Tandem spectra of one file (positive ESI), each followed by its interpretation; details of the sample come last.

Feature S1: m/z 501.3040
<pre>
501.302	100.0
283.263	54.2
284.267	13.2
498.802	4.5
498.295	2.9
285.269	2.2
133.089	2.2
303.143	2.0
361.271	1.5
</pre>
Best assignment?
Formula candidates: C24H46NaO9+ 0.09. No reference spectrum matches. tR 8.6 min.

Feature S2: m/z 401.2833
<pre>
298.261	100.0
240.268	44.4 C16H34N+
401.284	22.6 C21H41N2O3S+ (precursor)
299.261	19.1 C21H33N+•
116.016	13.8 C4H6NOS+
116.054	11.0
252.269	8.1 C17H34N+
241.270	7.6
281.231	6.8 C18H33S+
130.050	6.5 C5H8NO3+
384.258	6.0 C21H38NO3S+ (loss of NH3)
339.224	5.8
162.022	5.4 C5H8NO3S+
264.271	5.3
255.216	4.6
385.264	4.1
256.222	4.0
144.013	3.8
</pre>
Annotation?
C21H41N2O3S+; most likely C21H40N2O3S as [M+H]+. No structure assigned. Class: Carboxylic acids and derivatives. tR 8.5 min.
Candidates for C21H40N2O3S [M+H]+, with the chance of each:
  18% CCCCCCCCCCCCCCCC1NC(C(=O)NCC(=O)O)CS1 (in silico)
  82% none of these

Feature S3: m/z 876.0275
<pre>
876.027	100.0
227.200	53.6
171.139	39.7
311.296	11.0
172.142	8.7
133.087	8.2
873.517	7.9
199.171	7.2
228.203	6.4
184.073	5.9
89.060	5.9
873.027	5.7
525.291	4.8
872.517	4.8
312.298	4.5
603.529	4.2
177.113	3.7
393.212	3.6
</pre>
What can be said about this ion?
Fragments with one fitting formula: 171.139 C10H19O2+, 89.060 C4H9O2+. No confident formula. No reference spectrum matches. tR 8.5 min.

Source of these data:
Source given for the study: food metagenome
MS platform: maXis
Extract: ethanol
Method: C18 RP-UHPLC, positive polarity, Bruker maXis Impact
Data set: GFOP - Food - Plate5 meat
Repository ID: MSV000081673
